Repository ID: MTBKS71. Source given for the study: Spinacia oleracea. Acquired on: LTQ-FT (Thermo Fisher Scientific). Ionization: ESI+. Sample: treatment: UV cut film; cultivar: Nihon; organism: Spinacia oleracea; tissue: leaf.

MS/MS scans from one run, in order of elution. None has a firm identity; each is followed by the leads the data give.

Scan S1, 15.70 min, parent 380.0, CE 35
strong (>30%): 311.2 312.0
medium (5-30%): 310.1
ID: Likely inorganic or metal-containing ion. This scan alone may not settle the call. Confidence 0.78.

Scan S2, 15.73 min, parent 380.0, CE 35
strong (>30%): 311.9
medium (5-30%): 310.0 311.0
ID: Likely inorganic or metal-containing ion. This scan alone may not settle the call. Confidence 0.78.

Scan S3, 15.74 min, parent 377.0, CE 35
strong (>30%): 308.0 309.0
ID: Likely inorganic or metal-containing ion. This scan alone may not settle the call. Confidence 0.78.

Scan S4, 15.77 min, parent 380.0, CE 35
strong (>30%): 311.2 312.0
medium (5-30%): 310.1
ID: Likely inorganic or metal-containing ion. This scan alone may not settle the call. Confidence 0.78.

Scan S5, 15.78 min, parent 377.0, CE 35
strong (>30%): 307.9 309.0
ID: Likely inorganic or metal-containing ion. This scan alone may not settle the call. Confidence 0.78.

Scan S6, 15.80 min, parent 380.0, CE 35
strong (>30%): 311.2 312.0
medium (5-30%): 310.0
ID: Likely inorganic or metal-containing ion. This scan alone may not settle the call. Confidence 0.78.

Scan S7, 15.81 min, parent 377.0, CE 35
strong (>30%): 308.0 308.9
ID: Likely inorganic or metal-containing ion. This scan alone may not settle the call. Confidence 0.78.

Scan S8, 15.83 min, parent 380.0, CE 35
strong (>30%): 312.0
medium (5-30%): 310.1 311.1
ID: Likely inorganic or metal-containing ion. This scan alone may not settle the call. Confidence 0.78.

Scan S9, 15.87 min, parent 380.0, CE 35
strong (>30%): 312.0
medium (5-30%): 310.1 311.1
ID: Likely inorganic or metal-containing ion. This scan alone may not settle the call. Confidence 0.78.

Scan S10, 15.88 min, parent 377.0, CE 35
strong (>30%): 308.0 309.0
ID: Likely inorganic or metal-containing ion. This scan alone may not settle the call. Confidence 0.78.

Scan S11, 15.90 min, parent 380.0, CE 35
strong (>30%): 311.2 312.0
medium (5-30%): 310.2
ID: Likely inorganic or metal-containing ion. This scan alone may not settle the call. Confidence 0.78.

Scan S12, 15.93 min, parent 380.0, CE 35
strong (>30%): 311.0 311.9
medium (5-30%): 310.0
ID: Likely inorganic or metal-containing ion. Confidence 0.80.

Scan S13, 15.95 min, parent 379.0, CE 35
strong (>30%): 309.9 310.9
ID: Likely inorganic or metal-containing ion. This scan alone may not settle the call. Confidence 0.78.

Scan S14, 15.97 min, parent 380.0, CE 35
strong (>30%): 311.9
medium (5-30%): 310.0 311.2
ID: Likely inorganic or metal-containing ion. This scan alone may not settle the call. Confidence 0.78.

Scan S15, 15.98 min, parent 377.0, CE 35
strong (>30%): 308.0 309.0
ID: Likely inorganic or metal-containing ion. This scan alone may not settle the call. Confidence 0.78.

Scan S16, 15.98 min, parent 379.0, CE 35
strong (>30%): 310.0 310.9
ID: Likely inorganic or metal-containing ion. This scan alone may not settle the call. Confidence 0.78.

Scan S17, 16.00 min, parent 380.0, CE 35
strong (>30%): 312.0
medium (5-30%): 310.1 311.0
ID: Likely inorganic or metal-containing ion. This scan alone may not settle the call. Confidence 0.78.

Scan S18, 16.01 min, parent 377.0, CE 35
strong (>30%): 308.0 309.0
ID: Likely inorganic or metal-containing ion. This scan alone may not settle the call. Confidence 0.78.

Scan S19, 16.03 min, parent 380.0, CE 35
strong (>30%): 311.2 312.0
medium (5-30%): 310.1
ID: Likely inorganic or metal-containing ion. This scan alone may not settle the call. Confidence 0.78.

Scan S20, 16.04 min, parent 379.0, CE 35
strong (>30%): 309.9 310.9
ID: Likely inorganic or metal-containing ion. This scan alone may not settle the call. Confidence 0.78.

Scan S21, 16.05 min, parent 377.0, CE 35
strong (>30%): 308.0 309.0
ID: Likely inorganic or metal-containing ion. This scan alone may not settle the call. Confidence 0.78.

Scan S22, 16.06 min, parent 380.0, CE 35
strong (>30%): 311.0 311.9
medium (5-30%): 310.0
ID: Likely inorganic or metal-containing ion. This scan alone may not settle the call. Confidence 0.78.
